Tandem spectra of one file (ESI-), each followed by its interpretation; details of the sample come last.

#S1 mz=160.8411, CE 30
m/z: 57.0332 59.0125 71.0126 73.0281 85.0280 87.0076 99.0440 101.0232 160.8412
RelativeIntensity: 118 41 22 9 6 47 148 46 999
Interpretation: No formula scored well. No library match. Retention 6.7 min.

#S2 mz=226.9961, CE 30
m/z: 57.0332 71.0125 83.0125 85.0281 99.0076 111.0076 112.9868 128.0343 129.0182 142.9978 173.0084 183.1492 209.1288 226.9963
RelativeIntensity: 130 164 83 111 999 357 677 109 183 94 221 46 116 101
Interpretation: Ion C6H8ClO7-, likely [M-H]- of C6H9ClO7; structure open. Confidence 0.80. Retention 6.7 min.
Structure candidates, most likely first: O=C1OC(C(O)CO)C2(O)OC12O as [M+Cl]-: 8% | 5-[(1S)-1,2-dihydroxyethyl]-4-hydroperoxyoxolane-2,3-dione, O=C1OC(C(O)CO)C(OO)C1=O as [M+Cl]-: 7% | 5-[(1S)-1,2-dihydroxyethyl]-3,3-dihydroxyoxolane-2,4-dione, O=C1OC(C(O)CO)C(=O)C1(O)O as [M+Cl]-: 6% | O=C(O)C(O)C(O)C(Cl)C(O)C(=O)O as [M-H]- (in silico): 4% | none of these: 75%
Peak formulas, by exact mass: 57.0332 = C3H5O- | 71.0125 = C3H3O2- | 83.0125 = C4H3O2- | 85.0281 = C4H5O2- | 99.0076 = C4H3O3- | 111.0076 = C5H3O3- | 112.9868 = C4HO4- | 129.0182 = C5H5O4- (loss of CH3ClO3) | 142.9978 = C5H3O5- (loss of CH5ClO2) | 173.0084 = C6H5O6- (loss of H3ClO) | 226.9963 = precursor

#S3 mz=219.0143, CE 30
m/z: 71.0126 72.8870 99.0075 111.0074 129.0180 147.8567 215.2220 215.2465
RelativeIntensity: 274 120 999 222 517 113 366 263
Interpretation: Best ion formula, uncertain: C7H7O8-. Confidence 0.64. Retention 6.7 min.
Peak formulas, by exact mass: 71.0126 = C3H3O2- | 99.0075 = C4H3O3- | 111.0074 = C5H3O3- | 129.0180 = C5H5O4- (loss of C2H2O4)

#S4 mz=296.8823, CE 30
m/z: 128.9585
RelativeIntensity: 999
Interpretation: Likely inorganic or metal-containing ion. Confidence 0.65. Retention 6.7 min.

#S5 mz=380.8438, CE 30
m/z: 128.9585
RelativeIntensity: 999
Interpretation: Likely inorganic or metal-containing ion. Confidence 0.65. Retention 6.8 min.

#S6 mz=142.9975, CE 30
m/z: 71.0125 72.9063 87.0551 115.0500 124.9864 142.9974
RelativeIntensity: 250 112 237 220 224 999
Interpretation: Best ion formula, uncertain: C5H3O5-. The spectrum may be mixed. Retention 6.8 min.

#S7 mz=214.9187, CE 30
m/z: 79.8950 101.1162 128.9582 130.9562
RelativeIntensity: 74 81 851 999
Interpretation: Likely inorganic or metal-containing ion. Confidence 0.65. Retention 6.8 min.

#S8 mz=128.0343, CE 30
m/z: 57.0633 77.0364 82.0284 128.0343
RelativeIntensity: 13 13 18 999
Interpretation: Composition C5H6NO3-; not identified further. A better scan would help confirm this. Retention 6.8 min.

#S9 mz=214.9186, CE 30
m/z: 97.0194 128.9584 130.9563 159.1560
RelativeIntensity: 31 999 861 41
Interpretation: Likely inorganic or metal-containing ion. Confidence 0.65. Retention 6.9 min.

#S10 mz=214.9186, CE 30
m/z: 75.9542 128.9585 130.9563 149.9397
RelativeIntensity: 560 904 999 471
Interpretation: Likely inorganic or metal-containing ion. Confidence 0.65. Retention 7.0 min.

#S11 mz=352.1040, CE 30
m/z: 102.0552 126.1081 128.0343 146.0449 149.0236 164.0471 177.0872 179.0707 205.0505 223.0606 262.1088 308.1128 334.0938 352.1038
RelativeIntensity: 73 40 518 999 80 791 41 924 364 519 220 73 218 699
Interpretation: Precursor loses C5H7NO3 to 223.0606. Small ions: 128.0343 C5H6NO3-, 102.0552 C4H8NO2-. No formula scored well. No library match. Retention 7.0 min.

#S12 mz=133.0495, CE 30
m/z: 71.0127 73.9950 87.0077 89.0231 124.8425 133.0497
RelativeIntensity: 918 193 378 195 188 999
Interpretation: Best ion formula, uncertain: C5H9O4-. A better scan would help confirm this. Confidence 0.88. Retention 7.0 min.
Peak formulas, by exact mass: 71.0127 = C3H3O2- (loss of C2H6O2) | 87.0077 = C3H3O3- (loss of C2H6O) | 89.0231 = C3H5O3- (loss of C2H4O) | 133.0497 = precursor

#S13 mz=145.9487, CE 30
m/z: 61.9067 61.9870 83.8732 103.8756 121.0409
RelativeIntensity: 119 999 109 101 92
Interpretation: Likely inorganic or metal-containing ion. Confidence 0.65. Retention 7.0 min.

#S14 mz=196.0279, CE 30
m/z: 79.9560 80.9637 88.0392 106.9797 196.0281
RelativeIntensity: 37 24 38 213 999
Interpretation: Ion C5H10NO5S-, likely [M-H]- of C5H11NO5S; structure open. Confidence 0.86. Retention 7.1 min.
Structure candidates for C5H11NO5S [M-H]-, most likely first: CN(CCS(=O)(=O)O)CC(=O)O (in silico): 14% | Tauropine, CC(NCCS(=O)(=O)O)C(=O)O: 13% | none of these: 73%
Peak formulas, by exact mass: 80.9637 = HO3S- | 88.0392 = C3H6NO2- | 106.9797 = C2H3O3S- (loss of C3H7NO2) | 196.0281 = precursor

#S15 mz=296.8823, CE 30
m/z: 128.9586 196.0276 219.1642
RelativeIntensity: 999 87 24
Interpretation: Likely inorganic or metal-containing ion. Confidence 0.65. Retention 7.1 min.

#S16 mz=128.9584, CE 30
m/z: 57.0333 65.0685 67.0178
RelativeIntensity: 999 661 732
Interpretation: Best ion formula, uncertain: C3HN2S2-. Much of the strong signal is not assigned to this ion. Retention 7.1 min.

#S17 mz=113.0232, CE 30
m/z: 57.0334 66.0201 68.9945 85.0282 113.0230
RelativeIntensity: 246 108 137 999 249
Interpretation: Ion C5H5O3-, likely [M-H]- of C5H6O3; structure open. Confidence 0.87. The spectrum may be mixed. Retention 7.2 min.
Structure candidates for C5H6O3 [M-H]-, most likely first: CC1=C(O)C(=O)CO1: 39% | 2-methyloxolane-3,4-dione, CC1OCC(=O)C1=O: 6% | 3-hydroxy-2H-pyran-5-one, O=C1C=C(O)COC1: 4% | none of these: 51%
Peak formulas, by exact mass: 57.0334 = C3H5O- (loss of C2O2) | 85.0282 = C4H5O2- (loss of CO) | 113.0230 = precursor

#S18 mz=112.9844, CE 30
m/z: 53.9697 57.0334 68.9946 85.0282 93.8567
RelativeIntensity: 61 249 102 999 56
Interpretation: Composition C2F3O2-; not identified further. Much of the strong signal is not assigned to this ion. The spectrum may be mixed. Retention 7.2 min.

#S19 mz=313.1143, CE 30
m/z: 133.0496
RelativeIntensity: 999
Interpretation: Best ion formula, uncertain: C11H21O10-. Confidence 0.81. Retention 7.2 min.
Peak formulas, by exact mass: 133.0496 = C5H9O4-

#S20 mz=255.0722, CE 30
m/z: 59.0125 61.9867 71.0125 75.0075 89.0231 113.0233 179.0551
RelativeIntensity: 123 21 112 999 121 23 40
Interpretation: Best ion formula, uncertain: C8H15O9-. Confidence 0.81. Retention 7.2 min.
Structure candidates for C8H16O9 [M-H]-, most likely first: O=C(CO)OC(O)C(O)C(O)C(O)C(O)CO: 19% | 2,3,4,5,6,7,8-heptahydroxyoctanoic acid, O=C(O)C(O)C(O)C(O)C(O)C(O)C(O)CO: 8% | 2-[(2R,3S,4R,5R)-1,2,3,4,5,6-hexahydroxyhexoxy]acetic acid, O=C(O)COC(O)C(O)C(O)C(O)C(O)CO: 7% | none of these: 66%
Peak formulas, by exact mass: 59.0125 = C2H3O2- | 71.0125 = C3H3O2- | 75.0075 = C2H3O3- | 89.0231 = C3H5O3- | 179.0551 = C6H11O6- (loss of C2H4O3)

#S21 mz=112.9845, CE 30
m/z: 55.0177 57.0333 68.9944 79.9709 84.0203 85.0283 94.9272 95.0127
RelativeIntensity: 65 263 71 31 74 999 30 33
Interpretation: Composition C2F3O2-; not identified further. Much of the strong signal is not assigned to this ion. The spectrum may be mixed. Retention 7.2 min.

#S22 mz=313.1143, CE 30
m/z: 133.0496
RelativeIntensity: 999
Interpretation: Best ion formula, uncertain: C11H21O10-. Confidence 0.81. Retention 7.3 min.
Peak formulas, by exact mass: 133.0496 = C5H9O4-

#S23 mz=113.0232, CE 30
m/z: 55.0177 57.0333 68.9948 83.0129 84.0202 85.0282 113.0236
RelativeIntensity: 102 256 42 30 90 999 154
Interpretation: Ion C5H5O3-, likely [M-H]- of C5H6O3; structure open. Confidence 0.89. Retention 7.3 min.
Structure candidates for C5H6O3 [M-H]-, most likely first: CC1=C(O)C(=O)CO1: 39% | 2-methyloxolane-3,4-dione, CC1OCC(=O)C1=O: 6% | 3-hydroxy-2H-pyran-5-one, O=C1C=C(O)COC1: 4% | none of these: 51%
Peak formulas, by exact mass: 55.0177 = C3H3O- (loss of C2H2O2) | 57.0333 = C3H5O- (loss of C2O2) | 85.0282 = C4H5O2- (loss of CO) | 113.0236 = precursor

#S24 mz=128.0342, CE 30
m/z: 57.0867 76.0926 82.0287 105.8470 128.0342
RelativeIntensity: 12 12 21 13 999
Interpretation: Composition C5H6NO3-; not identified further. A better scan would help confirm this. Retention 7.3 min.

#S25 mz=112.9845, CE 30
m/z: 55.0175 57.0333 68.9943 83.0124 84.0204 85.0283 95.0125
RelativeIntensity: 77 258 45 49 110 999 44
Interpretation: Composition C2F3O2-; not identified further. Much of the strong signal is not assigned to this ion. The spectrum may be mixed. Retention 7.3 min.

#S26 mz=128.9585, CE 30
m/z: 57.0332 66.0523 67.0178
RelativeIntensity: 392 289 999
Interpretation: Best ion formula, uncertain: C3HN2S2-. Much of the strong signal is not assigned to this ion. Retention 7.3 min.

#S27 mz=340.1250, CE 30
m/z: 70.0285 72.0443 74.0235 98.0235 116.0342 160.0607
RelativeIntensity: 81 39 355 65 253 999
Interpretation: Best ion formula, uncertain: C12H22NO10-. Another ion of the same compound would help confirm this. Confidence 0.81. Retention 7.3 min.
Peak formulas, by exact mass: 70.0285 = C3H4NO- | 74.0235 = C2H4NO2- | 98.0235 = C4H4NO2- | 116.0342 = C4H6NO3- | 160.0607 = C6H10NO4-

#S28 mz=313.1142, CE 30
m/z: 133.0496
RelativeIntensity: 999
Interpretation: Best ion formula, uncertain: C11H21O10-. Confidence 0.81. Retention 7.3 min.
Peak formulas, by exact mass: 133.0496 = C5H9O4-

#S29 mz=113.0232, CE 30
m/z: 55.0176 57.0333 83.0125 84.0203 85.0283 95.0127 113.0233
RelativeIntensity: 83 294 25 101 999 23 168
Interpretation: Ion C5H5O3-, likely [M-H]- of C5H6O3; structure open. Confidence 0.87. Retention 7.3 min.
Structure candidates for C5H6O3 [M-H]-, most likely first: CC1=C(O)C(=O)CO1: 39% | 2-methyloxolane-3,4-dione, CC1OCC(=O)C1=O: 6% | 3-hydroxy-2H-pyran-5-one, O=C1C=C(O)COC1: 4% | none of these: 51%
Peak formulas, by exact mass: 55.0176 = C3H3O- (loss of C2H2O2) | 57.0333 = C3H5O- (loss of C2O2) | 85.0283 = C4H5O2- (loss of CO) | 113.0233 = precursor

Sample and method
Sample origin: Arabidopsis thaliana
Mass spectrometer: Thermo Q Exactive HF hybrid Orbitrap
Preparation in this study: Lyophilized tissue extracted with methanol/MTBE/water; lipids on CSH C18 positive mode, polar metabolites on BEH amide HILIC in positive and negative mode, Thermo Q Exactive HF.
Method: HILIC amide, negative mode
Material: plant tissue
Project: Arabidopsis Nit1 knockout metabolomics
